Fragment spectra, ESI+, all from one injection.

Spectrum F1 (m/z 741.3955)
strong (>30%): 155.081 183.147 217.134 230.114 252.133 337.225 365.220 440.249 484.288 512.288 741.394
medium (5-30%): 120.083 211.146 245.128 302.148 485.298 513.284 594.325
[M+H]+ of C36H52N8O9; a weak lead is CCC(C)C(NC(=O)C1CCCN1C(=O)CNC(=O)C1CCCN1C(=O)C(N)Cc1ccccc1)C(=O)N1CCCC1C(=O)NC(CC(N)=O)C(=O)O or something close to it. Estimated probability 0.63. tR 2.5 min.
Structure candidates for C36H52N8O9 [M+H]+, most likely first: CCC(C)C(NC(=O)C1CCCN1C(=O)CNC(=O)C1CCCN1C(=O)C(N)Cc1ccccc1)C(=O)N1CCCC1C(=O)NC(CC(N)=O)C(=O)O (0.63) | CC(C)CC(NC(=O)C1CCCN1C(=O)CNC(=O)C1CCCN1C(=O)C(N)Cc1ccccc1)C(=O)N1CCCC1C(=O)NC(CC(N)=O)C(=O)O (in silico) (0.03) | none of these (0.34)
Peak assignments: m/z 741.394 precursor | m/z 252.133 C12H18N3O3+ | m/z 217.134 C13H17N2O+

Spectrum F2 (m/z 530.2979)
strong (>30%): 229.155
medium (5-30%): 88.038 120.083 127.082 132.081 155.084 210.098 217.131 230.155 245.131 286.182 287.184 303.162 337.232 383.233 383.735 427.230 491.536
[M+H]+ of C27H39N5O6; a weak lead is CCC(C)C(NC(=O)C1CCCN1C(=O)CNC(=O)C1CCCN1C(=O)C(N)Cc1ccccc1)C(=O)O or something close to it. Class: Polypeptides. A better scan would help confirm this. Estimated probability 0.52. tR 2.6 min.
Structure candidates for C27H39N5O6 [M+H]+, most likely first: CCC(C)C(NC(=O)C1CCCN1C(=O)CNC(=O)C1CCCN1C(=O)C(N)Cc1ccccc1)C(=O)O (0.33) | CC(C)CC(NC(=O)C1CCCN1C(=O)CNC(=O)C1CCCN1C(=O)C(N)Cc1ccccc1)C(=O)O (in silico) (0.07) | CCC(C)C(NC(=O)C1CCCN1C(=O)C(Cc1ccccc1)NC(=O)C1CCCN1C(=O)CN)C(=O)O (0.03) | none of these (0.57)
Peak assignments: m/z 427.230 C23H31N4O4+ | m/z 337.232 C15H33N2O6+ | m/z 286.182 C18H24NO2+ | m/z 245.131 C19H17+ | m/z 230.155 C15H20NO+ | m/z 229.155 C11H21N2O3+ | m/z 217.131 C8H17N4O3+ | m/z 155.084 C12H11+ | m/z 132.081 C9H10N+ | m/z 88.038 C3H6NO2+

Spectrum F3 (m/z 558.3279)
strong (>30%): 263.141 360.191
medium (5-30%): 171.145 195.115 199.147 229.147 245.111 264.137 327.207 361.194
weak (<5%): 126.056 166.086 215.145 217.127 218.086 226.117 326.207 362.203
Likely CC(C)C(N)C(=O)NC(C(=O)N1CCCC1C(=O)N1CCCC1C(=O)NC(Cc1ccccc1)C(=O)O)C(C)C or a close isomer (C29H43N5O6, [M+H]+). Class: Polypeptides. Estimated probability 0.74. tR 2.6 min.
Structure candidates for C29H43N5O6 [M+H]+, most likely first: CC(C)C(N)C(=O)NC(C(=O)N1CCCC1C(=O)N1CCCC1C(=O)NC(Cc1ccccc1)C(=O)O)C(C)C (0.74) | none of these (0.26)
Peak assignments: m/z 327.207 C20H27N2O2+ | m/z 245.111 C10H17N2O5+ | m/z 229.147 C13H17N4+ | m/z 218.086 C6H12N5O4+ | m/z 215.145 C15H19O+ | m/z 199.147 C15H19+ | m/z 166.086 C9H12NO2+ | m/z 126.056 C6H8NO2+

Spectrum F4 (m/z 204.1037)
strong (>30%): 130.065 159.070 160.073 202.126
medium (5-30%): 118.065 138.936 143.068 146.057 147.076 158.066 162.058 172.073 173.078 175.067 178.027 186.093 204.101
Likely calcium adduct ion: CaC9H19NNa+. Estimated probability 0.65. tR 2.7 min.

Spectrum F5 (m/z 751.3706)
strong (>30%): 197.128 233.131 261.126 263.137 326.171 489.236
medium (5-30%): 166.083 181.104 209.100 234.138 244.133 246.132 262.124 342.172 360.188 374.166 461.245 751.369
Ion C38H51N6O10+, likely [M+H]+ of C38H50N6O10; structure open. Estimated probability 0.86. tR 2.7 min.
Structure candidates for C38H50N6O10 [M+H]+, most likely first: CC(C)C(NC(=O)C1CCCN1C(=O)C(N)Cc1ccc(O)cc1)C(=O)NC(CCC(=O)O)C(=O)N1CCCC1C(=O)NC(Cc1ccccc1)C(=O)O (0.54) | CC(C)C(NC(=O)C(N)Cc1ccc(O)cc1)C(=O)N1CCCC1C(=O)NC(CCC(=O)O)C(=O)N1CCCC1C(=O)NC(Cc1ccccc1)C(=O)O (0.11) | none of these (0.35)
Peak assignments: m/z 751.369 precursor | m/z 262.124 C18H16NO+ | m/z 244.133 C15H18NO2+ | m/z 233.131 C18H17+ | m/z 197.128 C10H17N2O2+ | m/z 166.083 C4H12N3O4+

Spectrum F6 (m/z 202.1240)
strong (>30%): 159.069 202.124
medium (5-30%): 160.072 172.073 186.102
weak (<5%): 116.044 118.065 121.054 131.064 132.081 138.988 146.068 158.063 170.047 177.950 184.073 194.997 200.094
Tentatively 2-butyl-1H-quinolin-4-one, CCCCc1cc(=O)c2ccccc2[nH]1 (C13H15NO, [M+H]+). A better scan would help confirm this. Estimated probability 0.51. tR 2.8 min.
Structure candidates for C13H15NO [M+H]+, most likely first: 2-butyl-1H-quinolin-4-one, CCCCc1cc(=O)c2ccccc2[nH]1 (0.51) | 2-(2-methylpropyl)-1H-quinolin-4-one, CC(C)Cc1cc(=O)c2ccccc2[nH]1 (0.05) | 3-butyl-1H-quinolin-4-one, CCCCc1c[nH]c2ccccc2c1=O (0.03) | none of these (0.41)

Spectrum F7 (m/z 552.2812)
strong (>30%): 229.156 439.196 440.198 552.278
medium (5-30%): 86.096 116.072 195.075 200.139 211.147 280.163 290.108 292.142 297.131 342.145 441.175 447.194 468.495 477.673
Ion C27H39N5NaO6+, likely [M+Na]+ of C27H39N5O6; structure open. A better scan would help confirm this. Estimated probability 0.87. tR 2.8 min.
Structure candidates for C27H39N5O6 [M+Na]+, most likely first: CC(C)CC(NC(=O)C1CCCN1C(=O)C(Cc1ccccc1)NC(=O)C1CCCN1C(=O)CN)C(=O)O (0.05) | CCC(C)C(NC(=O)C1CCCN1C(=O)C(Cc1ccccc1)NC(=O)C1CCCN1C(=O)CN)C(=O)O (0.04) | CCC(C)C(NC(=O)C1CCCN1C(=O)C(Cc1ccccc1)NC(=O)CNC(=O)C1CCCN1)C(=O)O (in silico) (0.04) | none of these (0.87)
Peak assignments: m/z 552.278 precursor | m/z 447.194 C24H28N2NaO5+ | m/z 116.072 C5H10NO2+ | m/z 86.096 C5H12N+

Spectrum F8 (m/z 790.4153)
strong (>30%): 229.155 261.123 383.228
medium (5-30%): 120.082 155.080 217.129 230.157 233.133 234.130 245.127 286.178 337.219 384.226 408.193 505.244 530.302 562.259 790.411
[M+H]+ of C41H55N7O9; a weak lead is CCC(C)C(NC(=O)C1CCCN1C(=O)CNC(=O)C1CCCN1C(=O)C(Cc1ccccc1)NC(=O)C1CCCN1C(=O)C(N)Cc1ccc(O)cc1)C(=O)O or something close to it. Estimated probability 0.60. tR 2.9 min.
Structure candidates for C41H55N7O9 [M+H]+, most likely first: CCC(C)C(NC(=O)C1CCCN1C(=O)CNC(=O)C1CCCN1C(=O)C(Cc1ccccc1)NC(=O)C1CCCN1C(=O)C(N)Cc1ccc(O)cc1)C(=O)O (0.60) | CC(C)CC(NC(=O)C1CCCN1C(=O)CNC(=O)C1CCCN1C(=O)C(Cc1ccccc1)NC(=O)C1CCCN1C(=O)C(N)Cc1ccc(O)cc1)C(=O)O (in silico) (0.03) | none of these (0.37)
Peak assignments: m/z 790.411 precursor | m/z 261.123 C14H17N2O3+ | m/z 229.155 C11H21N2O3+ | m/z 217.129 C8H17N4O3+ | m/z 155.080 C7H11N2O2+ | m/z 120.082 C8H10N+

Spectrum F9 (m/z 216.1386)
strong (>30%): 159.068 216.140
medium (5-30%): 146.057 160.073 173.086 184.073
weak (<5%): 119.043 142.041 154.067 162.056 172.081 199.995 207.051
Ion C14H18NO+, likely [M+H]+ of C14H17NO; structure open. A better scan would help confirm this. Estimated probability 0.74. tR 3.2 min.
Structure candidates for C14H17NO [M+H]+, most likely first: Pseudane V, CCCCCc1cc(=O)c2ccccc2[nH]1 (0.18) | none of these (0.82)

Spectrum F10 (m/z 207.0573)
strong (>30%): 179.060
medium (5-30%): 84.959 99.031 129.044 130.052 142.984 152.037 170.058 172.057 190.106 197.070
Ion formula probably C13H7N2O+. A better scan would help confirm this. Estimated probability 0.89. tR 3.4 min.
Structure candidates for C13H8N2O2 [M+H-H2O]+, most likely first: phenazine-1-carboxylic acid, O=C(O)c1cccc2nc3ccccc3nc12 (0.30) | none of these (0.70)
Peak assignments: m/z 179.060 C12H7N2+

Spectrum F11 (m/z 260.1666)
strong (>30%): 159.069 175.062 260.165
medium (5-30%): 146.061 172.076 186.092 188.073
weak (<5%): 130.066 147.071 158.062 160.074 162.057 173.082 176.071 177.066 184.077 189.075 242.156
Likely calcium adduct ion: CaC15H26N+. Estimated probability 0.70. tR 3.6 min.

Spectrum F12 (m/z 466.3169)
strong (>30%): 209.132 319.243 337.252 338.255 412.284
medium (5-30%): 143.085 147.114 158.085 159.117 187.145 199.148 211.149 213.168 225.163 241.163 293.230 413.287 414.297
Tentatively glycocholic acid, CC(CCC(=O)NCC(=O)O)C1CCC2C3C(O)CC4CC(O)CCC4(C)C3CC(O)C12C (C26H43NO6, [M+H]+). Estimated probability 0.53. tR 3.6 min.
Structure candidates for C26H43NO6 [M+H]+, most likely first: glycocholic acid, CC(CCC(=O)NCC(=O)O)C1CCC2C3C(O)CC4CC(O)CCC4(C)C3CC(O)C12C (0.53) | CC(CCC(=O)NCC(=O)O)C1CCC2C3(O)CCC4CC(O)CCC4(C)C3CC(O)C12C (0.06) | none of these (0.41)
Peak assignments: m/z 412.284 C26H38NO3+ | m/z 337.252 C24H33O+ | m/z 319.243 C24H31+ | m/z 293.230 C15H33O5+ | m/z 225.163 C17H21+ | m/z 211.149 C16H19+ | m/z 209.132 C16H17+ | m/z 199.148 C15H19+ | m/z 159.117 C12H15+ | m/z 143.085 C11H11+

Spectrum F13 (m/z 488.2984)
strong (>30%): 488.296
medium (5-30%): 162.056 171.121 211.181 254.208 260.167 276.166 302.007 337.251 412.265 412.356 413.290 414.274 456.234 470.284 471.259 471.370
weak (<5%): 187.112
Likely glycocholic acid, CC(CCC(=O)NCC(=O)O)C1CCC2C3C(O)CC4CC(O)CCC4(C)C3CC(O)C12C or a close isomer (C26H43NO6, [M+Na]+). Class: Steroids and steroid derivatives. A better scan would help confirm this. Estimated probability 0.86. tR 3.6 min.
Structure candidates for C26H43NO6 [M+Na]+, most likely first: glycocholic acid, CC(CCC(=O)NCC(=O)O)C1CCC2C3C(O)CC4CC(O)CCC4(C)C3CC(O)C12C (0.29) | glycohyocholic acid, CC(CCC(=O)NCC(=O)O)C1CCC2C3C(O)C(O)C4CC(O)CCC4(C)C3CCC12C (0.09) | CC(CCC(=O)NCC(=O)O)C1CCC2C3(O)CCC4CC(O)CCC4(C)C3CC(O)C12C (0.04) | CC(CCC(=O)O)C1CCC2C3C(O)CC4CC(OC(=O)CN)CCC4(C)C3CC(O)C12C (0.03) | none of these (0.55)
Peak assignments: m/z 488.296 precursor | m/z 470.284 C26H41NNaO5+ | m/z 260.167 C16H22NO2+ | m/z 254.208 C13H29NNaO2+ | m/z 187.112 C13H15O+ | m/z 162.056 C9H8NO2+

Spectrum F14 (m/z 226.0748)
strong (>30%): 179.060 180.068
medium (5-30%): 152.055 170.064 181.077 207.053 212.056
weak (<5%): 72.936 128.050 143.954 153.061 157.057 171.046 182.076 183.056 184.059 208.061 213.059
Likely calcium adduct ion: CaC6H18O6+. A better scan would help confirm this. Estimated probability 0.71. tR 3.7 min.

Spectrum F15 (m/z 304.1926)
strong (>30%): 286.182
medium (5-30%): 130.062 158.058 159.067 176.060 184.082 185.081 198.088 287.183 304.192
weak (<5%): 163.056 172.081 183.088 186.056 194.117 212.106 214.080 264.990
Ion formula probably C18H26NO3+. Estimated probability 0.61. tR 3.9 min.
Peak assignments: m/z 304.192 precursor | m/z 286.182 C18H24NO2+ | m/z 158.058 C10H8NO+

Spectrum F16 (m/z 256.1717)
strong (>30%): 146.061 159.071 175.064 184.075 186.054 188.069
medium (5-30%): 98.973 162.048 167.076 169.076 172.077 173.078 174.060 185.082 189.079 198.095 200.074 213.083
Likely calcium adduct ion: CaC13H28O2+. May be an in-source fragment. Estimated probability 0.89. tR 4.0 min.

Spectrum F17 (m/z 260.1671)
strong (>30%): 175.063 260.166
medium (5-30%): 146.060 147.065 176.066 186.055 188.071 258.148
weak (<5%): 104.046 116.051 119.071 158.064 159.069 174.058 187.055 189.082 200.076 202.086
Ion formula probably C16H22NO2+. A better scan would help confirm this. Estimated probability 0.66. tR 4.3 min.
Structure candidates for C16H21NO2 [M+H]+, most likely first: 2-heptyl-3-hydroxy-4(1H)-Quinolone, CCCCCCCc1nc2ccccc2c(O)c1O (0.12) | none of these (0.88)
Peak assignments: m/z 260.166 precursor | m/z 188.071 C11H10NO2+ | m/z 146.060 C9H8NO+

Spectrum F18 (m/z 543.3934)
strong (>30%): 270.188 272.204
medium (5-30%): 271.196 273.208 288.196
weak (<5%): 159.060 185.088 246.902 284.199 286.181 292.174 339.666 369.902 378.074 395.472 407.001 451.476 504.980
Ion formula probably C36H51N2O2+. Estimated probability 0.77. tR 4.3 min.
Peak assignments: m/z 288.196 C18H26NO2+ | m/z 272.204 C18H26NO+ | m/z 270.188 C18H24NO+

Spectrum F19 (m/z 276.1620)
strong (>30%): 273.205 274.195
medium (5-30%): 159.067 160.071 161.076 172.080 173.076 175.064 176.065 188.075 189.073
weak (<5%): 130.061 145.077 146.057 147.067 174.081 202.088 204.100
Ion formula probably C16H22NO3+. Much of the strong signal is not assigned to this ion. tR 4.4 min.

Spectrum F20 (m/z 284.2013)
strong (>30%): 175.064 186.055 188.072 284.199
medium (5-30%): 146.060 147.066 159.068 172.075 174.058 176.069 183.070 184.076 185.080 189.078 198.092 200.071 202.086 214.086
Likely calcium adduct ion: CaC13H30N3O+. Estimated probability 0.91. tR 4.6 min.

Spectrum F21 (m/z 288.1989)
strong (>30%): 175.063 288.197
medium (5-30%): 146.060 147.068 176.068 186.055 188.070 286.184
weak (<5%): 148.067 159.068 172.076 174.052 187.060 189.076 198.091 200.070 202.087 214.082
Likely calcium adduct ion: CaC17H30N+. Estimated probability 0.56. tR 4.6 min.

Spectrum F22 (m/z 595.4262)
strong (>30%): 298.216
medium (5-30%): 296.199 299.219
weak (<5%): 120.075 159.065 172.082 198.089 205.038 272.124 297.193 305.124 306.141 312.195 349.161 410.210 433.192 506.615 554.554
Ion formula probably C40H55N2O2+. Another ion of the same compound would help confirm this. Estimated probability 0.80. tR 4.7 min.
Peak assignments: m/z 312.195 C20H26NO2+ | m/z 298.216 C20H28NO+ | m/z 296.199 C20H26NO+

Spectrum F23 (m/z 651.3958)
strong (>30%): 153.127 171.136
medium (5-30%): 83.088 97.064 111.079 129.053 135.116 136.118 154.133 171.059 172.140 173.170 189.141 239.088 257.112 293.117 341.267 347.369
[M+H]+ of C32H58O13; a weak lead is Rha-Rha-C10-C10, CCCCCCCC(CC(=O)O)OC(=O)CC(CCCCCCC)OC1OC(C)C(O)C(O)C1OC1OC(C)C(O)C(O)C1O or something close to it. Estimated probability 0.56. tR 4.7 min.
Structure candidates for C32H58O13 [M+H]+, most likely first: Rha-Rha-C10-C10, CCCCCCCC(CC(=O)O)OC(=O)CC(CCCCCCC)OC1OC(C)C(O)C(O)C1OC1OC(C)C(O)C(O)C1O (0.56) | CCCCCCCC(CC(=O)O)OC(=O)CC(CCCCCCC)OC1OC(C)C(O)C(OC2OC(C)C(O)C(O)C2O)C1O (0.12) | none of these (0.32)
Peak assignments: m/z 347.369 C25H47+ | m/z 341.267 C20H37O4+ | m/z 293.117 C19H17O3+ | m/z 239.088 C12H15O5+ | m/z 153.127 C10H17O+ | m/z 135.116 C10H15+ | m/z 129.053 C6H9O3+ | m/z 111.079 C7H11O+ | m/z 97.064 C6H9O+

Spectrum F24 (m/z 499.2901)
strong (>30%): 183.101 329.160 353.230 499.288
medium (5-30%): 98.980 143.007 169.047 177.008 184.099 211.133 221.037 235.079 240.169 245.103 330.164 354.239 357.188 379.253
[M+Na]+ of C24H44O9; a weak lead is CCCCCCCC(CC(=O)O)OC(=O)CC(CCCCC)OC1OC(C)C(O)C(O)C1O or something close to it. Class: Fatty Acyls. Estimated probability 0.52. tR 4.8 min.
Structure candidates for C24H44O9 [M+Na]+, most likely first: CCCCCCCC(CC(=O)O)OC(=O)CC(CCCCC)OC1OC(C)C(O)C(O)C1O (0.14) | CCCCCCCC(CC(=O)OC(CCCCC)CC(=O)O)OC1OC(C)C(O)C(O)C1O (in silico) (0.05) | none of these (0.81)
Peak assignments: m/z 499.288 precursor | m/z 353.230 C18H34NaO5+ | m/z 245.103 C11H17O6+ | m/z 211.133 C12H19O3+ | m/z 169.047 C6H10NaO4+

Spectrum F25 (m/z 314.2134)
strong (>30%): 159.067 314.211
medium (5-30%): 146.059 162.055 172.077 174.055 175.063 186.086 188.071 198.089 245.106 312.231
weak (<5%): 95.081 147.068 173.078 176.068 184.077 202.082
Ion formula probably C20H28NO2+. Estimated probability 0.74. tR 4.9 min.
Structure candidates for C20H27NO2 [M+H]+, most likely first: 1-hydroxy-2-[(Z)-undec-4-enyl]quinolin-4-one, CCCCCCC=CCCCc1cc(=O)c2ccccc2n1O (0.07) | 1-methoxy-3-methyl-2-[(E)-non-2-enyl]quinolin-4-one, CCCCCCC=CCc1c(C)c(=O)c2ccccc2n1OC (0.05) | none of these (0.88)
Peak assignments: m/z 314.211 precursor | m/z 198.089 C13H12NO+ | m/z 188.071 C11H10NO2+ | m/z 184.077 C12H10NO+ | m/z 174.055 C10H8NO2+ | m/z 172.077 C11H10NO+ | m/z 162.055 C9H8NO2+ | m/z 146.059 C9H8NO+

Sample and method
Organism or sample type: Pseudomonas aeruginosa
Mass spectrometer: microTOF LC
Preparation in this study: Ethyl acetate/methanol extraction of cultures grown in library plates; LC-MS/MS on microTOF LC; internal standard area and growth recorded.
Extract: ethyl acetate/methanol
Genotype: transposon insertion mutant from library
Strain: PA14
Study: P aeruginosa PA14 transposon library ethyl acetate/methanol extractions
